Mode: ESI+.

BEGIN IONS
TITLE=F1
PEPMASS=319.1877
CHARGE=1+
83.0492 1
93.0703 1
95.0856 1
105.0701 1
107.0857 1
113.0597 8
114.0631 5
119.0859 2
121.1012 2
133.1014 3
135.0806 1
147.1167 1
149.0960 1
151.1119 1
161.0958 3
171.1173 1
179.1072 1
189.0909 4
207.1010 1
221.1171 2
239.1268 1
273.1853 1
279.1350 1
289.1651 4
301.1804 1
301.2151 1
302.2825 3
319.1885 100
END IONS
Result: Tentative composition C17H28NaO4+. Retention 557 s.
Fragment ions: m/z 319.1885 precursor | m/z 221.1171 C13H17O3+ loss of C4H11NaO | m/z 207.1010 C12H15O3+ | m/z 179.1072 C11H15O2+ | m/z 171.1173 C13H15+ | m/z 161.0958 C11H13O+ | m/z 151.1119 C10H15O+ | m/z 149.0960 C10H13O+ | m/z 147.1167 C11H15+ | m/z 135.0806 C9H11O+ | m/z 133.1014 C10H13+ | m/z 121.1012 C9H13+ | m/z 119.0859 C9H11+ | m/z 113.0597 C6H9O2+ | m/z 107.0857 C8H11+ | m/z 105.0701 C8H9+ | m/z 95.0856 C7H11+ | m/z 93.0703 C7H9+ | m/z 83.0492 C5H7O+

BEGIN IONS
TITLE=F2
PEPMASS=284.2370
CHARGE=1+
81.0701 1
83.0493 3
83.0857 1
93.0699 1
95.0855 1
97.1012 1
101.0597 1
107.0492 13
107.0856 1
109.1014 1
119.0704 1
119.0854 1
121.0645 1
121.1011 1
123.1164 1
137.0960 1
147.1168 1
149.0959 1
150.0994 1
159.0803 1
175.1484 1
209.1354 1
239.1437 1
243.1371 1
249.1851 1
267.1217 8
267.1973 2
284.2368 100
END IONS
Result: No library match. No formula scored well. Low-mass fragments fit 147.1168 C11H15+, 119.0854 C9H11+, 109.1014 C8H13+, 107.0856 C8H11+, 97.1012 C7H13+, 95.0855 C7H11+, 81.0701 C6H9+. Retention 559 s.

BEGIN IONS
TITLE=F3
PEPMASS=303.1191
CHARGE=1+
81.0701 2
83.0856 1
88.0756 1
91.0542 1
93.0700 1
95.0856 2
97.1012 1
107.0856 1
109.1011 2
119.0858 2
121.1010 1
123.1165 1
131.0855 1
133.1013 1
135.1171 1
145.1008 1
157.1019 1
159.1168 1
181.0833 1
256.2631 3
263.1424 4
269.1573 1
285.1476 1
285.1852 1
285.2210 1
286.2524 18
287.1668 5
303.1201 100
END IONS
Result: C15H20NaO5+; most likely C15H20O5 as [M+Na]+. No structure assigned. Retention 560 s.

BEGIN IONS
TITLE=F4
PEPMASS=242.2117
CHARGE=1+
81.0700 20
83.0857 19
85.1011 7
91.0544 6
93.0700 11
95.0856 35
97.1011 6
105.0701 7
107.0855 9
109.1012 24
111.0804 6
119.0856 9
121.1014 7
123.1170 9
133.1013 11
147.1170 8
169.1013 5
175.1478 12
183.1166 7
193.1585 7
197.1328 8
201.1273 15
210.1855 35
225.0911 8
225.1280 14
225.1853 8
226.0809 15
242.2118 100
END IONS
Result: Tentatively methyl (Z)-13-aminotridec-8-enoate, COC(=O)CCCCCCC=CCCCCN or a related isomer (C14H27NO2, [M+H]+). Retention 561 s.
Fragment ions: m/z 242.2118 precursor | m/z 225.1853 C14H25O2+ loss of NH3 | m/z 210.1855 C13H24NO+ loss of CH4O | m/z 193.1585 C13H21O+ loss of CH7NO | m/z 175.1478 C13H19+ loss of CH9NO2 | m/z 147.1170 C11H15+ loss of C3H13NO2 | m/z 133.1013 C10H13+ | m/z 123.1170 C9H15+ | m/z 121.1014 C9H13+ | m/z 119.0856 C9H11+ | m/z 111.0804 C7H11O+ | m/z 109.1012 C8H13+ | m/z 107.0855 C8H11+ | m/z 105.0701 C8H9+ | m/z 97.1011 C7H13+ | m/z 95.0856 C7H11+ | m/z 93.0700 C7H9+ | m/z 91.0544 C7H7+ | m/z 85.1011 C6H13+ | m/z 83.0857 C6H11+ | m/z 81.0700 C6H9+
Chance of each structure for C14H27NO2 [M+H]+: methyl (Z)-13-aminotridec-8-enoate, COC(=O)CCCCCCC=CCCCCN (52%) | not listed (48%)

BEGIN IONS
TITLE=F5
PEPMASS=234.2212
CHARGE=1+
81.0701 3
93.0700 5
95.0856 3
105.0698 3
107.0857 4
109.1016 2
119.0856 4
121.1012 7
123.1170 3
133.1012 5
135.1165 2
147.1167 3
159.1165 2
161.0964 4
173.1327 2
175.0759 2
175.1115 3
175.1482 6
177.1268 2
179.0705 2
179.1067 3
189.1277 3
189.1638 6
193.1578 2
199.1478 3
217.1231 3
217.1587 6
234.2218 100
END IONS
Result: Tentative composition C16H28N+. Retention 562 s.
Fragment ions: m/z 234.2218 precursor | m/z 189.1638 C14H21+ loss of C2H7N | m/z 175.1482 C13H19+ loss of C3H9N | m/z 147.1167 C11H15+ loss of C5H13N | m/z 135.1165 C10H15+ loss of C6H13N | m/z 133.1012 C10H13+ | m/z 123.1170 C9H15+ | m/z 121.1012 C9H13+ | m/z 119.0856 C9H11+ | m/z 109.1016 C8H13+ | m/z 107.0857 C8H11+ | m/z 105.0698 C8H9+ | m/z 95.0856 C7H11+ | m/z 93.0700 C7H9+ | m/z 81.0701 C6H9+

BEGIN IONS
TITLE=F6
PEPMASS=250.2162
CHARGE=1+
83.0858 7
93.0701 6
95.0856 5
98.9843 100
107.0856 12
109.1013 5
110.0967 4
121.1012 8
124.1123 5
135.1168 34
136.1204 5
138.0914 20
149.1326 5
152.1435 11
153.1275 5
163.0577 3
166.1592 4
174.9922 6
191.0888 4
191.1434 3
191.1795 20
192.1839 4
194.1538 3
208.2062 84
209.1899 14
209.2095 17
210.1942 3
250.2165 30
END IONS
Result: Ion formula C16H28NO+; adduct and structure open. Retention 563 s.
Fragment ions: m/z 250.2165 precursor | m/z 209.1899 C14H25O+ loss of C2H3N | m/z 208.2062 C14H26N+ loss of C2H2O | m/z 191.1795 C14H23+ loss of C2H5NO | m/z 166.1592 C11H20N+ loss of C5H8O | m/z 153.1275 C10H17O+ loss of C6H11N | m/z 152.1435 C10H18N+ loss of C6H10O | m/z 149.1326 C11H17+ | m/z 138.0914 C8H12NO+ | m/z 135.1168 C10H15+ | m/z 124.1123 C8H14N+ | m/z 121.1012 C9H13+ | m/z 109.1013 C8H13+ | m/z 107.0856 C8H11+ | m/z 95.0856 C7H11+ | m/z 93.0701 C7H9+ | m/z 83.0858 C6H11+

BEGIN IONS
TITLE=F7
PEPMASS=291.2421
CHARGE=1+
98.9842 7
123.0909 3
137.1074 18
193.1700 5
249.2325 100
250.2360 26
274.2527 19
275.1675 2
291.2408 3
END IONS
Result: Tentative composition C18H31N2O+. Retention 564 s.
Fragment ions: m/z 291.2408 precursor | m/z 249.2325 C16H29N2+ loss of C2H2O | m/z 193.1700 C12H21N2+ loss of C6H10O | m/z 137.1074 C8H13N2+

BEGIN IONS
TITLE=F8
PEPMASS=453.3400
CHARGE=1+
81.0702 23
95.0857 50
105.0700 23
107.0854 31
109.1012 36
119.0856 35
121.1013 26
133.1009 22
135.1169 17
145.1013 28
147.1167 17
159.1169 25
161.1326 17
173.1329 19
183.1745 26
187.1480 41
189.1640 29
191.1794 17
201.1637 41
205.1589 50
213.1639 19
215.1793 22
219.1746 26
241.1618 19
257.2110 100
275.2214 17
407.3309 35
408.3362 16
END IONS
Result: Tentatively C=C(C)C1CCC2(C(=O)O)CCC3(C)C(CCC4C5(C)CCC(=O)C(C)(C)C5C(O)CC43C)C12 or a related isomer (C30H46O4, [M+H-H2O]+). Class: Prenol lipids. Retention 564 s.
Fragment ions: m/z 407.3309 C29H43O+ loss of CH2O2 | m/z 257.2110 C15H29O3+ | m/z 219.1746 C15H23O+ | m/z 215.1793 C16H23+ | m/z 213.1639 C16H21+ | m/z 205.1589 C14H21O+ | m/z 201.1637 C15H21+ | m/z 191.1794 C14H23+ | m/z 189.1640 C14H21+ | m/z 187.1480 C14H19+ | m/z 183.1745 C12H23O+ | m/z 173.1329 C13H17+ | m/z 161.1326 C12H17+ | m/z 159.1169 C12H15+ | m/z 147.1167 C11H15+ | m/z 145.1013 C11H13+ | m/z 135.1169 C10H15+ | m/z 133.1009 C10H13+ | m/z 121.1013 C9H13+ | m/z 119.0856 C9H11+ | m/z 109.1012 C8H13+ | m/z 107.0854 C8H11+ | m/z 105.0700 C8H9+ | m/z 95.0857 C7H11+ | m/z 81.0702 C6H9+
Chance of each structure: C=C(C)C1CCC2(C(=O)O)CCC3(C)C(CCC4C5(C)CCC(=O)C(C)(C)C5C(O)CC43C)C12 as [M+H-H2O]+ (33%) | CC(C)C1C2CC3(CCC4(C)C(=CCC5C6(C)CCC(=O)C(C)(C)C6CCC54C)C13)C(=O)O2 as [M+H]+ (4%) | not listed (63%)

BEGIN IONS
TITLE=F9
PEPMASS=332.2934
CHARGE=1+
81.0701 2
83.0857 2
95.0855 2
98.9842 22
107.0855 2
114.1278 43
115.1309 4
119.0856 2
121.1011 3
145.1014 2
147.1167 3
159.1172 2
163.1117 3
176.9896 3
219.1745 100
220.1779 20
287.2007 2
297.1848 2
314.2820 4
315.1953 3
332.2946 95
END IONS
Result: C22H38NO+; most likely C22H37NO as [M+H]+. No structure assigned. Retention 565 s.
Fragment ions: m/z 332.2946 precursor | m/z 219.1745 C15H23O+ | m/z 114.1278 C7H16N+

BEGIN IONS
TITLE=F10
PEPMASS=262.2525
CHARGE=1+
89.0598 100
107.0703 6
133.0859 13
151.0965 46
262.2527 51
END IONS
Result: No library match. No formula scored well. Retention 566 s.

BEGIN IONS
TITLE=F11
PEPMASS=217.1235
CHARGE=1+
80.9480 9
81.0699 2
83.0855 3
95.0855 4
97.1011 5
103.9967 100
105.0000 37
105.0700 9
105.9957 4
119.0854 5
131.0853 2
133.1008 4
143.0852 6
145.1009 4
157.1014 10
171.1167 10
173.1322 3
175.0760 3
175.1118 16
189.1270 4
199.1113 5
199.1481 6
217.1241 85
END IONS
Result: Tentative composition C14H17O2+. This spectrum alone may not be enough to confirm it. Some main peaks are unassigned, so the spectrum may be mixed. Retention 566 s.

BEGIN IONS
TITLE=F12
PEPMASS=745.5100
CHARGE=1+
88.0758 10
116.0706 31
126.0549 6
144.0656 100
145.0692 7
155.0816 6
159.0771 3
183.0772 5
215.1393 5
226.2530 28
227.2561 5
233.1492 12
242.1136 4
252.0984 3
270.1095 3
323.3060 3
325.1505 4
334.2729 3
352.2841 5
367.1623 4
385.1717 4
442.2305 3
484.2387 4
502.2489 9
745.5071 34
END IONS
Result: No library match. No formula scored well. Low-mass fragments fit 144.0656 C6H10NO3+, 116.0706 C5H10NO2+, 88.0758 C4H10NO+. Retention 567 s.

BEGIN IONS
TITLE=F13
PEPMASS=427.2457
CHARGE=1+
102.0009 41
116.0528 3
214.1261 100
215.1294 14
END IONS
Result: Tentative composition C22H39N2O2S2+. Retention 567 s.
Fragment ions: m/z 214.1261 C11H20NOS+ | m/z 102.0009 C3H4NOS+

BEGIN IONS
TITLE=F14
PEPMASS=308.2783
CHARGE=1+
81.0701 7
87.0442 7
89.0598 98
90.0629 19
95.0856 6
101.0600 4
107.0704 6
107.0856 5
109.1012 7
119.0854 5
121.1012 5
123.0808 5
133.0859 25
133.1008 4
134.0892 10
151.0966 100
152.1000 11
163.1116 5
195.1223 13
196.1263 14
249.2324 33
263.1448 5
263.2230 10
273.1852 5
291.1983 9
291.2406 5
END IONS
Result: C16H38NO4+; most likely C16H34O4 as [M+NH4]+. No structure assigned. Retention 568 s.
Fragment ions: m/z 263.2230 C14H31O4+ loss of C2H7N | m/z 151.0966 C6H15O4+ | m/z 123.0808 C8H11O+ | m/z 121.1012 C9H13+ | m/z 119.0854 C9H11+ | m/z 109.1012 C8H13+ | m/z 107.0856 C8H11+ | m/z 107.0704 C4H11O3+ | m/z 95.0856 C7H11+ | m/z 87.0442 C4H7O2+ | m/z 81.0701 C6H9+
Chance of each structure for C16H34O4 [M+NH4]+: 2-[2-(2-decoxyethoxy)ethoxy]ethanol, CCCCCCCCCCOCCOCCOCCO (30%) | not listed (70%)

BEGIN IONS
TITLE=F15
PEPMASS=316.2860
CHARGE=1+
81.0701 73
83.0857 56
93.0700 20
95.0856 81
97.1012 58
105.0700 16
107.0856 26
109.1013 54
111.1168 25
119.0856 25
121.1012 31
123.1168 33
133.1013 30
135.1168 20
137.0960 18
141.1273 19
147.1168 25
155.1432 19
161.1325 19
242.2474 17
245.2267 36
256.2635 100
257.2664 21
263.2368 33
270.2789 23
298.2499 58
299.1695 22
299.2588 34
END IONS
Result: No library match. Candidate ion formulas, none certain: C18H38NO3+ 0.67. Top candidate: [M+H]+ of C18H37NO3. If C18H38NO3+: peaks explained: 299.2588 C18H35O3+, 270.2789 C17H36NO+, 263.2368 C18H31O+, 256.2635 C16H34NO+, 245.2267 C18H29+, 242.2474 C15H32NO+, 161.1325 C12H17+, 155.1432 C10H19O+, 147.1168 C11H15+, 141.1273 C9H17O+, 137.0960 C9H13O+, 135.1168 C10H15+, 133.1013 C10H13+, 123.1168 C9H15+, 121.1012 C9H13+, 119.0856 C9H11+, 111.1168 C8H15+, 109.1013 C8H13+, 107.0856 C8H11+, 105.0700 C8H9+, 97.1012 C7H13+, 95.0856 C7H11+, 93.0700 C7H9+, 83.0857 C6H11+, 81.0701 C6H9+. Losses from the precursor: NH3 to 299.2588. Retention 570 s.

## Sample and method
Source given for the study: environmental samples
Instrument: Q Exactive
Preparation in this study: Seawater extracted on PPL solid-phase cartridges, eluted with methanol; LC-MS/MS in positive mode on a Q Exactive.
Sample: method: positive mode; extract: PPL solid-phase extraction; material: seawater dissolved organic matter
Project: Marine DOM Hawaii K-Bay Survey
Repository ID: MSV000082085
